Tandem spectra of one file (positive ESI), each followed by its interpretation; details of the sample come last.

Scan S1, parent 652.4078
'89.059': 960 (C4H9O2+)
'133.088': 915
'150.963': 144
'177.108': 186
'178.120': 193
'189.988': 113
'219.945': 130
'221.141': 176 (C13H19NO2+•)
'247.932': 123
'265.159': 127
'283.174': 144 (C12H27O7+)
'287.149': 176 (C14H23O6+)
'309.169': 165 (C17H25O5+)
'309.191': 137 (C14H29O7+)
'327.191': 123
'351.301': 113
'353.219': 257 (C19H31NO5+•)
'494.703': 137
'499.580': 113
'635.391': 999
'636.379': 204 (C27H58NO15+ loss of CH4)
'652.409': 770 (precursor)
Result: Ion formula probably C28H62NO15+. Class: Organooxygen compounds. (p = 0.74). tR 1.4 min.

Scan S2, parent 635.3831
'87.043': 93 (C4H7O2+)
'89.060': 642 (C4H9O2+ (*CCOCCO))
'117.095': 98
'131.071': 160
'133.084': 999 (C6H13O3+ (*CCOCCOCCO))
'134.085': 113
'177.110': 523
'221.140': 62
'235.814': 76
'265.176': 68
'266.170': 72
'275.153': 70
'297.370': 72
'353.217': 145 (C16H33O8+ (*CCOCCOCCOCCOCCOCCOCCOCCO))
'354.969': 70
'371.231': 98
'404.877': 64
'459.254': 62
'459.769': 74
'486.269': 79
'498.712': 64
'612.615': 91
Result: Likely HO-PEG14-OH, OCCOCCOCCOCCOCCOCCOCCOCCOCCOCCOCCOCCOCCOCCO (C28H58O15, [M+H]+). Class: Organooxygen compounds. This scan alone may not settle the call. (p = 0.79). tR 1.5 min.
Candidates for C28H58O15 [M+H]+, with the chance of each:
79% HO-PEG14-OH, OCCOCCOCCOCCOCCOCCOCCOCCOCCOCCOCCOCCOCCOCCO
21% not listed

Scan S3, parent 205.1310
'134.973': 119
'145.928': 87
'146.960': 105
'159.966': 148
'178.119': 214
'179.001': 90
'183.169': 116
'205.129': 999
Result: Composition C10H18N2NaO+; not identified further. Another ion of the same compound would help confirm this. tR 1.7 min.

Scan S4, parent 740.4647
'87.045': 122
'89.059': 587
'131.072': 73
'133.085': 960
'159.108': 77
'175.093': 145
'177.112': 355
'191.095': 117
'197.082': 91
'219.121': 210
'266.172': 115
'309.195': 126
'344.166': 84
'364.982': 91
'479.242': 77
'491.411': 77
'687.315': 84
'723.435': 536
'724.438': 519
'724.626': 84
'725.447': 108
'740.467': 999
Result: Mass differences fit NH3 to 723.435. Low-mass fragments fit 89.059 C4H9O2+. Often a marker: 89.059 (polyethylene glycol unit); isomers are possible. No formula scored well. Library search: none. tR 2.3 min.

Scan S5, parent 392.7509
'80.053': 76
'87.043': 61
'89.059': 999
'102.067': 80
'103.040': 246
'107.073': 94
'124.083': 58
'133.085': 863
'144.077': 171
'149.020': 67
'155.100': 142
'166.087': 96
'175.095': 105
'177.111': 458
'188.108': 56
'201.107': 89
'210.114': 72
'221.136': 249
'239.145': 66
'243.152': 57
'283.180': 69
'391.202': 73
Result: Low-mass fragments fit 89.059 C4H9O2+, 87.043 C4H7O2+. Often a marker: 89.059 (polyethylene glycol unit); isomers are possible. No formula scored well. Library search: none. tR 2.3 min.

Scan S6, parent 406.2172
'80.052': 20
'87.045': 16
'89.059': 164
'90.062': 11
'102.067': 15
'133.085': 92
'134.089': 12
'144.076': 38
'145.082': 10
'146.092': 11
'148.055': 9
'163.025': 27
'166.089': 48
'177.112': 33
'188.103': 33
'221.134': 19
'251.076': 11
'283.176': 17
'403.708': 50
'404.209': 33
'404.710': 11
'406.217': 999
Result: Low-mass fragments fit 146.092 C5H12N3O2+, 89.059 C4H9O2+. Often a marker: 89.059 (polyethylene glycol unit); isomers are possible. No formula scored well. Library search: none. tR 2.3 min.

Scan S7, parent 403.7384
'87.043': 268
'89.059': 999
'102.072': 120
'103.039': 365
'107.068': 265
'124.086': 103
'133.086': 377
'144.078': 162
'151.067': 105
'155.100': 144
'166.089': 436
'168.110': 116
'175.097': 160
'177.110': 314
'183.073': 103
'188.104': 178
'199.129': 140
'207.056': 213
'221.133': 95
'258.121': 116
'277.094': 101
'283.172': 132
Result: Low-mass fragments fit 124.086 C6H10N3+, 103.039 C4H7O3+, 89.059 C4H9O2+, 87.043 C4H7O2+. Often a marker: 89.059 (polyethylene glycol unit); isomers are possible. No formula scored well. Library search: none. tR 2.3 min.

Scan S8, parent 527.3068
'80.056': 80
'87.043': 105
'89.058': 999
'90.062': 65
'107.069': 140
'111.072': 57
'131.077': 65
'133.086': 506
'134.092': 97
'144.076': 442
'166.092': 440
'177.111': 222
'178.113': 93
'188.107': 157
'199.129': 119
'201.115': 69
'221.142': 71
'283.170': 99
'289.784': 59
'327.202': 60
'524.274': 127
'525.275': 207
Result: Low-mass fragments fit 144.076 C5H10N3O2+, 133.086 C6H13O3+. Often a marker: 133.086 (polyethylene glycol unit); isomers are possible. No formula scored well. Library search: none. tR 2.5 min.

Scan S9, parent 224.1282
'93.065': 70
'99.040': 60
'103.053': 104 (C8H7+)
'118.038': 88
'143.932': 35
'150.091': 72 (C9H12NO+ loss of C3H6O2)
'177.959': 53
'180.134': 100
'195.088': 359 (C10H13NO3+•)
'224.128': 999 (precursor)
Result: Ion formula probably C12H18NO3+. (p = 0.58). tR 2.6 min.

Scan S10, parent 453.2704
'80.054': 61
'89.056': 83
'97.064': 69 (C6H9O+)
'97.100': 55 (C7H13+)
'98.105': 48
'99.043': 57 (C5H7O2+)
'107.082': 51
'117.091': 46 (C6H13O2+)
'133.085': 77 (C6H13O3+)
'153.088': 51
'168.117': 52
'177.110': 66
'215.127': 999 (C11H19O4+)
'216.127': 113
'241.149': 70
'259.154': 80 (C13H23O5+)
'271.137': 52 (C10H23O8+)
'303.179': 151 (C15H27O6+)
'347.204': 95 (C17H31O7+)
'391.221': 58
'435.264': 152
'451.241': 47
Result: Ion C21H41O10+, likely [M+H]+ of C21H40O10; structure open. (p = 0.80). tR 2.7 min.
Candidates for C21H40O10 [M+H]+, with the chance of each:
20% O=C(O)CCCCCCCC(=O)OCCOCCOCCOCCOCCOCCO (in silico)
80% not listed

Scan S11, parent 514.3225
'87.042': 60
'89.060': 519 (C4H9O2+)
'125.097': 102 (C8H13O+)
'131.084': 60
'133.084': 152
'146.094': 82
'166.091': 111
'177.115': 89
'197.117': 92 (C11H17O3+)
'215.127': 999 (C11H19O4+)
'216.129': 244
'221.137': 54 (C10H21O5+)
'259.153': 120 (C13H23O5+)
'271.137': 51 (C10H23O8+)
'303.176': 65
'391.235': 92
'435.261': 75
'479.289': 341
'480.189': 48
'480.281': 86 (C22H42NO10+ loss of CH6O)
'497.285': 117
'514.320': 82 (precursor)
Result: Ion C23H48NO11+, likely [M+NH4]+ of C23H44O11; structure open. (p = 0.89). tR 2.7 min.
Candidates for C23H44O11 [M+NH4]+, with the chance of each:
20% O=C(O)CCCCCCCC(=O)OCCOCCOCCOCCOCCOCCOCCO (in silico)
80% not listed

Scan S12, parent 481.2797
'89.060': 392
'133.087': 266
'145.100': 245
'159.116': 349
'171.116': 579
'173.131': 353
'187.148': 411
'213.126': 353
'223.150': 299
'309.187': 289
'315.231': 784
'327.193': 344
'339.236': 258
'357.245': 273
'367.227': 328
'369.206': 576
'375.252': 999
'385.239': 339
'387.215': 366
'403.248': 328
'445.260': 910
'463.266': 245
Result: Low-mass fragments fit 173.131 C13H17+, 171.116 C13H15+, 159.116 C12H15+, 145.100 C11H13+, 89.060 C4H9O2+. Often a marker: 89.060 (polyethylene glycol unit); isomers are possible. No formula scored well. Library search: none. tR 2.7 min.

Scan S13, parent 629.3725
'89.060': 165 (C4H9O2+)
'109.101': 37
'125.095': 101 (C8H13O+)
'133.086': 117 (C6H13O3+)
'134.085': 42
'166.089': 50
'175.094': 35
'177.114': 92
'189.116': 38
'197.116': 122 (C11H17O3+)
'199.134': 50
'215.127': 999 (C11H19O4+)
'216.129': 81
'259.154': 365 (C13H23O5+)
'269.123': 32
'303.179': 159 (C15H27O6+)
'304.181': 37
'347.209': 78
'391.231': 105 (C19H35O8+)
'449.223': 32
'611.359': 119 (C29H55O13+ loss of H2O)
'612.360': 47
Result: Ion C29H57O14+, likely [M+H]+ of C29H56O14; structure open. (p = 0.90). tR 2.7 min.
Candidates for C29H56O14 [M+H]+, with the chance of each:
14% O=C(O)CCCCCCCC(=O)OCCOCCOCCOCCOCCOCCOCCOCCOCCOCCO (in silico)
3% O=C(CCCCCCCC(=O)OCCOCCOCCOCCOCCO)OCCOCCOCCOCCOCCO (in silico)
3% O=C(CCCCCCCC(=O)OCCOCCOCCOCCOCCOCCO)OCCOCCOCCOCCO (in silico)
80% not listed

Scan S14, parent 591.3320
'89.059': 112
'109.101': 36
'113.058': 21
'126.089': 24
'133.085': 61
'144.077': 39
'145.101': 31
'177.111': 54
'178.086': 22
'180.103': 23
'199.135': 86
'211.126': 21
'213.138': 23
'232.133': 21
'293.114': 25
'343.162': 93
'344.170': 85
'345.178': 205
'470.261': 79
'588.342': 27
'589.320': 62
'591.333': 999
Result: Low-mass fragments fit 145.101 C11H13+, 109.101 C8H13+, 89.059 C4H9O2+. Often a marker: 89.059 (polyethylene glycol unit); isomers are possible. No formula scored well. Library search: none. tR 2.8 min.

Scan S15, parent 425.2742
'81.071': 47 (C6H9+)
'87.043': 31
'88.046': 26
'89.060': 55 (C4H9O2+)
'95.049': 46 (C6H7O+)
'99.077': 38
'101.060': 26
'133.085': 70 (C6H13O3+)
'134.082': 39
'143.106': 999 (C8H15O2+)
'144.111': 132
'149.864': 27
'163.112': 46 (C11H15O+)
'173.117': 27
'177.111': 58 (C8H17O4+)
'190.125': 26
'202.120': 30
'213.162': 41
'222.118': 28
'258.117': 30
'269.170': 27
'423.192': 29
Result: Ion C20H41O9+, likely [M+H]+ of C20H40O9; structure open. (p = 0.72). tR 2.8 min.

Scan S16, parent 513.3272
'89.059': 174 (C4H9O2+)
'95.083': 26
'117.068': 30
'133.086': 115 (C6H13O3+)
'143.106': 999 (C8H15O2+)
'144.109': 41
'177.110': 42
'187.133': 78 (C10H19O3+)
'251.158': 22
'511.217': 73
Result: Ion formula probably C24H49O11+. Another ion of the same compound would help confirm this. (p = 0.57). tR 2.9 min.

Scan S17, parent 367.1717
'99.082': 78
'105.070': 98 (C8H9+)
'117.068': 77
'123.077': 45 (C6H12NaO+)
'142.043': 56
'143.105': 73 (C8H15O2+)
'146.089': 58
'147.115': 82
'165.125': 79 (C9H18NaO+)
'177.108': 67
'203.069': 45
'225.146': 79 (C11H22NaO3+)
'238.119': 48
'247.129': 73 (C13H20NaO3+)
'258.192': 47
'268.301': 60
'283.155': 78
'307.114': 85 (C14H20NaO6+ loss of C3H8O)
'307.151': 695 (C15H24NaO5+ loss of C2H4O2)
'308.147': 101
'365.204': 50
'367.169': 999 (precursor)
Result: Ion formula probably C17H28NaO7+. (p = 0.76). tR 2.9 min.

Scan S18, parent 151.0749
'91.053': 346
'105.067': 247
'107.085': 999 (C8H11+ loss of CO2)
'123.100': 130
'133.056': 51
Result: Tentatively Hydrocinnamic acid, O=C(O)CCc1ccccc1 or a related isomer (C9H10O2, [M+H]+). (p = 0.52). tR 3.0 min.
Candidates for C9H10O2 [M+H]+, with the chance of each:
41% Hydrocinnamic acid, O=C(O)CCc1ccccc1
3% Phenethyl formate, O=COCCc1ccccc1
56% not listed

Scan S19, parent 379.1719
'93.069': 16 (C7H9+)
'122.108': 17
'123.120': 18
'135.121': 27
'139.040': 20
'159.115': 62
'177.126': 28 (C12H17O+)
'181.163': 39
'227.201': 36 (C14H27O2+)
'237.146': 24 (C12H22NaO3+)
'238.149': 18
'259.133': 70 (C16H19O3+)
'261.144': 22 (C14H22NaO3+)
'301.161': 18
'319.152': 336
'320.149': 21
'321.168': 38 (C18H25O5+ loss of H3NaO2)
'359.251': 17
'376.698': 20
'377.135': 19
'377.265': 25
'379.171': 999 (precursor)
Result: Ion formula probably C18H28NaO7+. (p = 0.63). tR 3.0 min.

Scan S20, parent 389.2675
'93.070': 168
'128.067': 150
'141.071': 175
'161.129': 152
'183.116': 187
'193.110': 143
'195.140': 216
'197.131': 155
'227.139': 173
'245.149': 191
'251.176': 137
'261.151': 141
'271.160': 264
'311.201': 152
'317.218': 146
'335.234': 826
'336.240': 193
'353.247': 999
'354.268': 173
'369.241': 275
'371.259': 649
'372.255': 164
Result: Composition C24H37O4+; not identified further. tR 3.0 min.

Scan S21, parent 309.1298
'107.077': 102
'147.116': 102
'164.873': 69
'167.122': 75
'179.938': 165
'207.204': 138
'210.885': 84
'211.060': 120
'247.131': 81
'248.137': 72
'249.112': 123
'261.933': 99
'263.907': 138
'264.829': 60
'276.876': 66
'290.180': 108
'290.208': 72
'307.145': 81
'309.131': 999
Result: Ion formula probably C14H22NaO6+. This scan alone may not settle the call. tR 3.0 min.

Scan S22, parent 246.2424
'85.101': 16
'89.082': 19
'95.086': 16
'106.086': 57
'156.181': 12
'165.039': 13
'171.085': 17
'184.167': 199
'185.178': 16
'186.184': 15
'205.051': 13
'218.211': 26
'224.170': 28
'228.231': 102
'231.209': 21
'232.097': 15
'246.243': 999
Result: Composition C14H32NO2+; not identified further. This scan alone may not settle the call. tR 3.1 min.

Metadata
Organism or sample type: Homo sapiens
Mass spectrometer: maXis
This injection: extract: 90% ethanol-water; material: feces (swab extract)
Project: AMG Veg 500 09222016
Keywords: fecal, American Gut, plant eaters
MassIVE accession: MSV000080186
